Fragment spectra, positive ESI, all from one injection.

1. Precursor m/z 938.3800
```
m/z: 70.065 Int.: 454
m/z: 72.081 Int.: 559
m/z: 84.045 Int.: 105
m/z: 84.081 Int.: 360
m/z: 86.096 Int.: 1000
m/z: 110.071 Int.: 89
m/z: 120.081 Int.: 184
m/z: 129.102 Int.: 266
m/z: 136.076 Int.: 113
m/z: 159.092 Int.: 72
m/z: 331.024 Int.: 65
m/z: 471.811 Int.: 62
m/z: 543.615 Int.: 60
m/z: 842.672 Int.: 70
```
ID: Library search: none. No formula scored well. Small ions: 136.076 C8H10NO+, 129.102 C6H13N2O+, 120.081 C8H10N+, 110.071 C5H8N3+, 86.096 C5H12N+, 84.081 C5H10N+, 84.045 C4H6NO+, 72.081 C4H10N+, 70.065 C4H8N+. Commonly read as 120.081 (phenylalanine immonium), 86.096 (leucine or isoleucine immonium), 84.081 (lysine or pipecolate immonium), though other structures fit. RT = 5.6 min

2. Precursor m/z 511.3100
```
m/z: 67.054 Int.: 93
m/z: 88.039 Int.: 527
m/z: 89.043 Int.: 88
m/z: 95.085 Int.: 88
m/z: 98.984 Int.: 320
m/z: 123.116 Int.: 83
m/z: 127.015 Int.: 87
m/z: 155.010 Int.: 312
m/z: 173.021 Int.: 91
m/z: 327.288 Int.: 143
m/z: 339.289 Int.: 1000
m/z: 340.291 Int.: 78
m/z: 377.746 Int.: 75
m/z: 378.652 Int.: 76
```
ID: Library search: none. No formula scored well. Small ions: 123.116 C9H15+, 95.085 C7H11+, 88.039 C3H6NO2+, 67.054 C5H7+. RT = 6.7 min

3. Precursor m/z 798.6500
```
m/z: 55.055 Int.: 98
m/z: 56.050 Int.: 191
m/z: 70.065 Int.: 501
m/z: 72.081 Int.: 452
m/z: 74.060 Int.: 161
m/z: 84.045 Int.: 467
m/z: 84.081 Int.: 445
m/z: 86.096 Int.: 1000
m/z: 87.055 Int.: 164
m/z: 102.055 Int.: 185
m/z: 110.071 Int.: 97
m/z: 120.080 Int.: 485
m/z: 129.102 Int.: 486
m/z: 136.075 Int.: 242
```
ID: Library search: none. No formula scored well. Small ions: 136.075 C8H10NO+, 129.102 C6H13N2O+, 120.080 C8H10N+, 110.071 C5H8N3+, 102.055 C4H8NO2+, 87.055 C3H7N2O+, 86.096 C5H12N+, 84.081 C5H10N+, 84.045 C4H6NO+, 74.060 C3H8NO+, 72.081 C4H10N+, 70.065 C4H8N+, 56.050 C3H6N+, 55.055 C4H7+. Commonly read as 136.075 (tyrosine immonium), 120.080 (phenylalanine immonium), 86.096 (leucine or isoleucine immonium), though other structures fit. RT = 4.3 min

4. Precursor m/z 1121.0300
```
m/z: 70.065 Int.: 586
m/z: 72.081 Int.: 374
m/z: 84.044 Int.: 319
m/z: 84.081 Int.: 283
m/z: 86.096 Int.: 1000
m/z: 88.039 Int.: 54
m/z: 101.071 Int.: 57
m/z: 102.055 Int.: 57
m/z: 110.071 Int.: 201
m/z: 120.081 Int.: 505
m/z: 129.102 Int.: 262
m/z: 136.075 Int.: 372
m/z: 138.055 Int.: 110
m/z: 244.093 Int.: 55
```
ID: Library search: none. No formula scored well. Small ions: 138.055 C7H8NO2+, 136.075 C8H10NO+, 129.102 C6H13N2O+, 120.081 C8H10N+, 110.071 C5H8N3+, 102.055 C4H8NO2+, 101.071 C4H9N2O+, 88.039 C3H6NO2+, 86.096 C5H12N+, 84.081 C5H10N+, 84.044 C4H6NO+, 72.081 C4H10N+, 70.065 C4H8N+. Commonly read as 136.075 (tyrosine immonium), 120.081 (phenylalanine immonium), 110.071 (histidine immonium), though other structures fit. RT = 5.1 min

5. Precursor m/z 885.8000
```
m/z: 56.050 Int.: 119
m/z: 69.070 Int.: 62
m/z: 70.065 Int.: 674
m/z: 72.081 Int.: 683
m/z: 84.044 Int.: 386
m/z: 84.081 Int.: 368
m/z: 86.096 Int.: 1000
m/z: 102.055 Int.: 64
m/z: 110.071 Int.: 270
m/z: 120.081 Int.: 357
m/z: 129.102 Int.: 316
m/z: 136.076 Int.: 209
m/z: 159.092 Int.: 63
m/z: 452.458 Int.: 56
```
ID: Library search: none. No formula scored well. Small ions: 159.092 C10H11N2+, 136.076 C8H10NO+, 129.102 C6H13N2O+, 120.081 C8H10N+, 110.071 C5H8N3+, 102.055 C4H8NO2+, 86.096 C5H12N+, 84.081 C5H10N+, 84.044 C4H6NO+, 72.081 C4H10N+, 70.065 C4H8N+, 69.070 C5H9+, 56.050 C3H6N+. Commonly read as 136.076 (tyrosine immonium), 120.081 (phenylalanine immonium), 110.071 (histidine immonium), though other structures fit. RT = 5.0 min

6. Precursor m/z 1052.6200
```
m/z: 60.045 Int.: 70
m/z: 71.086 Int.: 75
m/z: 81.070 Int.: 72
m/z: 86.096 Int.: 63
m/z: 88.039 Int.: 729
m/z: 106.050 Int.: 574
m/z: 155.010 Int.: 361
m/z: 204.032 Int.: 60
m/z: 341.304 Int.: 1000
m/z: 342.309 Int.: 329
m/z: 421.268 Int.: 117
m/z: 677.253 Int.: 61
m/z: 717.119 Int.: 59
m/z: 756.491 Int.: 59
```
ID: Ion formula probably C48H97N2O18P2+. The selected precursor is its M+1 isotope peak. RT = 6.9 min

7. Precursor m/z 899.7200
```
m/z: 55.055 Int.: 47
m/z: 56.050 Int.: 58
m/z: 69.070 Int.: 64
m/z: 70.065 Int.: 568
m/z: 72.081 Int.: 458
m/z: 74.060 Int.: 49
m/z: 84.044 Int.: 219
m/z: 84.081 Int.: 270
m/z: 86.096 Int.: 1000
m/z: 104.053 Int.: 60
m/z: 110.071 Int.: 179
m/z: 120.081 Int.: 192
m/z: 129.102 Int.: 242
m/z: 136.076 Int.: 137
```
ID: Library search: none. No formula scored well. Small ions: 136.076 C8H10NO+, 129.102 C6H13N2O+, 120.081 C8H10N+, 110.071 C5H8N3+, 86.096 C5H12N+, 84.081 C5H10N+, 84.044 C4H6NO+, 72.081 C4H10N+, 70.065 C4H8N+, 69.070 C5H9+, 56.050 C3H6N+. Commonly read as 120.081 (phenylalanine immonium), 110.071 (histidine immonium), 86.096 (leucine or isoleucine immonium), though other structures fit. RT = 5.8 min

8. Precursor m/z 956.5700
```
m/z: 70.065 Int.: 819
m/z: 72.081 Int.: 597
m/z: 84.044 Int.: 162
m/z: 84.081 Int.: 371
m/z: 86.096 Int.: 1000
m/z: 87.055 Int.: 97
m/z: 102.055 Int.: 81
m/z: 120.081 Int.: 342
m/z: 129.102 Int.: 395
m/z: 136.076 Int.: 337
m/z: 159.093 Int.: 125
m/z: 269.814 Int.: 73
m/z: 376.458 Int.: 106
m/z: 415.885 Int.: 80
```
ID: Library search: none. No formula scored well. Small ions: 136.076 C8H10NO+, 129.102 C6H13N2O+, 120.081 C8H10N+, 102.055 C4H8NO2+, 87.055 C3H7N2O+, 86.096 C5H12N+, 84.081 C5H10N+, 84.044 C4H6NO+, 72.081 C4H10N+, 70.065 C4H8N+. Commonly read as 136.076 (tyrosine immonium), 120.081 (phenylalanine immonium), 86.096 (leucine or isoleucine immonium), though other structures fit. RT = 5.5 min

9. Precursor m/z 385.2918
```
m/z: 67.055 Int.: 81 C5H7+
m/z: 79.054 Int.: 89 C6H7+
m/z: 81.070 Int.: 70 C6H9+
m/z: 91.054 Int.: 77 C7H7+
m/z: 93.070 Int.: 111 C7H9+
m/z: 95.085 Int.: 66 C7H11+
m/z: 105.070 Int.: 90 C8H9+
m/z: 117.070 Int.: 93 C9H9+
m/z: 131.085 Int.: 94 C10H11+
m/z: 145.101 Int.: 33 C11H13+
m/z: 159.117 Int.: 65 C12H15+
m/z: 171.117 Int.: 36
m/z: 293.227 Int.: 65
m/z: 385.293 Int.: 1000 C20H42NaO5+ precursor
```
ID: C20H42NaO5+; most likely C20H42O5 as [M+Na]+. No structure assigned. Likely class: Organooxygen compounds. This ion alone may not settle the call. RT = 7.0 min

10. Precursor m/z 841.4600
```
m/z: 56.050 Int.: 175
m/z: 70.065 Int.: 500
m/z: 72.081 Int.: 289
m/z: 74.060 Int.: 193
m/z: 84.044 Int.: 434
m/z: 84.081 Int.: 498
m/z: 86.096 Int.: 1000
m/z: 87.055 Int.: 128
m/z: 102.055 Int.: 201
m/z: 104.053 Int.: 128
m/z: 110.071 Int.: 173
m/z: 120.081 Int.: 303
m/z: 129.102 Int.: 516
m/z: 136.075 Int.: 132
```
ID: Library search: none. No formula scored well. Small ions: 129.102 C6H13N2O+, 120.081 C8H10N+, 110.071 C5H8N3+, 102.055 C4H8NO2+, 87.055 C3H7N2O+, 86.096 C5H12N+, 84.081 C5H10N+, 84.044 C4H6NO+, 74.060 C3H8NO+, 72.081 C4H10N+, 70.065 C4H8N+, 56.050 C3H6N+. Commonly read as 120.081 (phenylalanine immonium), 110.071 (histidine immonium), 86.096 (leucine or isoleucine immonium), though other structures fit. RT = 4.7 min

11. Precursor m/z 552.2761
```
m/z: 86.096 Int.: 116 C5H12N+
m/z: 88.039 Int.: 1000 C3H6NO2+
m/z: 98.984 Int.: 55
m/z: 104.107 Int.: 580 C5H14NO+
m/z: 155.010 Int.: 96
m/z: 184.073 Int.: 84 C10H11NNaO+
```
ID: Ion formula probably C27H39N5NaO6+. The call may need more than this one scan. RT = 6.0 min.
Possible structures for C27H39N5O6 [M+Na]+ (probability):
0.30 CCC(C)C(NC(=O)C1CCCN1C(=O)C(Cc1ccccc1)NC(=O)C1CCCN1C(=O)CN)C(=O)O
0.07 CC(C)CC(NC(=O)C1CCCN1C(=O)C(Cc1ccccc1)NC(=O)C1CCCN1C(=O)CN)C(=O)O
0.63 none of these

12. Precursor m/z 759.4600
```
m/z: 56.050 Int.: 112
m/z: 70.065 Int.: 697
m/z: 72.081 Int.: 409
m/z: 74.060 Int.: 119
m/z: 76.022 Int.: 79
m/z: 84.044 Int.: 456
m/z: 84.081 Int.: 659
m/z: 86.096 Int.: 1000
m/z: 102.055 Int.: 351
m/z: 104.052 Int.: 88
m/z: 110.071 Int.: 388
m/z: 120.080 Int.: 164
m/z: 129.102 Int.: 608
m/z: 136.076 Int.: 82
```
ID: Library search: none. No formula scored well. Small ions: 136.076 C8H10NO+, 129.102 C6H13N2O+, 120.080 C8H10N+, 110.071 C5H8N3+, 102.055 C4H8NO2+, 86.096 C5H12N+, 84.081 C5H10N+, 84.044 C4H6NO+, 74.060 C3H8NO+, 72.081 C4H10N+, 70.065 C4H8N+, 56.050 C3H6N+. Commonly read as 120.080 (phenylalanine immonium), 110.071 (histidine immonium), 86.096 (leucine or isoleucine immonium), though other structures fit. RT = 4.2 min

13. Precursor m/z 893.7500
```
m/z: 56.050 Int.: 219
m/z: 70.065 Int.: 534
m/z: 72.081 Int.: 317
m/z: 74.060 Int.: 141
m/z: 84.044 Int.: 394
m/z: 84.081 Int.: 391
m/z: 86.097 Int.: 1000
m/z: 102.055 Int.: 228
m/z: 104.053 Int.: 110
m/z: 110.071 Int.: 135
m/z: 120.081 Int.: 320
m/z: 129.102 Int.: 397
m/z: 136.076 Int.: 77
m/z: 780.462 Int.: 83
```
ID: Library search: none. No formula scored well. Small ions: 136.076 C8H10NO+, 129.102 C6H13N2O+, 120.081 C8H10N+, 110.071 C5H8N3+, 102.055 C4H8NO2+, 86.097 C5H12N+, 84.081 C5H10N+, 84.044 C4H6NO+, 74.060 C3H8NO+, 72.081 C4H10N+, 70.065 C4H8N+, 56.050 C3H6N+. Commonly read as 120.081 (phenylalanine immonium), 86.097 (leucine or isoleucine immonium), 84.081 (lysine or pipecolate immonium), though other structures fit. RT = 5.6 min

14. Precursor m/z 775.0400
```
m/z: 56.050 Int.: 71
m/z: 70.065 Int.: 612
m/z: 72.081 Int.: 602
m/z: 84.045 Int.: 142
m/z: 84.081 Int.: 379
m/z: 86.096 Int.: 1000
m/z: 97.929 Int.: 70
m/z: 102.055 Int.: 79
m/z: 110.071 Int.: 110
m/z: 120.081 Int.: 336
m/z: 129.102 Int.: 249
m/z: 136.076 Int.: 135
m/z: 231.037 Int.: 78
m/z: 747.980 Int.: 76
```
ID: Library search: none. No formula scored well. Small ions: 136.076 C8H10NO+, 129.102 C6H13N2O+, 120.081 C8H10N+, 110.071 C5H8N3+, 102.055 C4H8NO2+, 86.096 C5H12N+, 84.081 C5H10N+, 84.045 C4H6NO+, 72.081 C4H10N+, 70.065 C4H8N+, 56.050 C3H6N+. Commonly read as 120.081 (phenylalanine immonium), 86.096 (leucine or isoleucine immonium), 84.081 (lysine or pipecolate immonium), though other structures fit. RT = 5.5 min

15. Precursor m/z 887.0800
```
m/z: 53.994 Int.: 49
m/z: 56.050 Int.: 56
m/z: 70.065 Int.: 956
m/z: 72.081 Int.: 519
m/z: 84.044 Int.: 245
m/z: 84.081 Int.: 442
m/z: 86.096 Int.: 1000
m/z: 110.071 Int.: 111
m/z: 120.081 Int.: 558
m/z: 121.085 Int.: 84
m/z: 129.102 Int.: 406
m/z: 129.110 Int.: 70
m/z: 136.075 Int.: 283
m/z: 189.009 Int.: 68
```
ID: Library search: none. No formula scored well. Small ions: 136.075 C8H10NO+, 129.102 C6H13N2O+, 120.081 C8H10N+, 110.071 C5H8N3+, 86.096 C5H12N+, 84.081 C5H10N+, 84.044 C4H6NO+, 72.081 C4H10N+, 70.065 C4H8N+, 56.050 C3H6N+. Commonly read as 136.075 (tyrosine immonium), 120.081 (phenylalanine immonium), 86.096 (leucine or isoleucine immonium), though other structures fit. RT = 5.3 min

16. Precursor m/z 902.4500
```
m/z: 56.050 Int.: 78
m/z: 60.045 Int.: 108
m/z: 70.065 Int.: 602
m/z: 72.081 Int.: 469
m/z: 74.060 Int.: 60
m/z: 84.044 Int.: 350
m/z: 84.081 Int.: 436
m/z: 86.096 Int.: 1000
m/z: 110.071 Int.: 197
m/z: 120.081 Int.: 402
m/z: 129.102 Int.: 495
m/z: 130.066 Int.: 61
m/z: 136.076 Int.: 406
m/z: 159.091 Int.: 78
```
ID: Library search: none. No formula scored well. Small ions: 159.091 C10H11N2+, 136.076 C8H10NO+, 129.102 C6H13N2O+, 120.081 C8H10N+, 110.071 C5H8N3+, 86.096 C5H12N+, 84.081 C5H10N+, 84.044 C4H6NO+, 74.060 C3H8NO+, 72.081 C4H10N+, 70.065 C4H8N+, 60.045 C2H6NO+, 56.050 C3H6N+. Commonly read as 136.076 (tyrosine immonium), 120.081 (phenylalanine immonium), 110.071 (histidine immonium), though other structures fit. RT = 5.2 min

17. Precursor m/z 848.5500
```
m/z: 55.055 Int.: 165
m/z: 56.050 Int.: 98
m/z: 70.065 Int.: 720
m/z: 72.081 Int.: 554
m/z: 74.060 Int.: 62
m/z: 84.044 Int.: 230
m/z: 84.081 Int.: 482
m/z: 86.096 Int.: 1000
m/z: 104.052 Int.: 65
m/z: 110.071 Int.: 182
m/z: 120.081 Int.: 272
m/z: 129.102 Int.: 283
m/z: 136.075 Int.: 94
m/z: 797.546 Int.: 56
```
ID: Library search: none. No formula scored well. Small ions: 136.075 C8H10NO+, 129.102 C6H13N2O+, 120.081 C8H10N+, 110.071 C5H8N3+, 86.096 C5H12N+, 84.081 C5H10N+, 84.044 C4H6NO+, 74.060 C3H8NO+, 72.081 C4H10N+, 70.065 C4H8N+, 56.050 C3H6N+, 55.055 C4H7+. Commonly read as 120.081 (phenylalanine immonium), 110.071 (histidine immonium), 86.096 (leucine or isoleucine immonium), though other structures fit. RT = 5.5 min

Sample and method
Source: Mus musculus
MS platform: Q Exactive
Preparation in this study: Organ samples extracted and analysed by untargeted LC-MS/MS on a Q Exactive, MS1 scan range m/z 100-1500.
Sex: female
Material: lung
Dataset: ABX 3D Mouse Plates 22-28
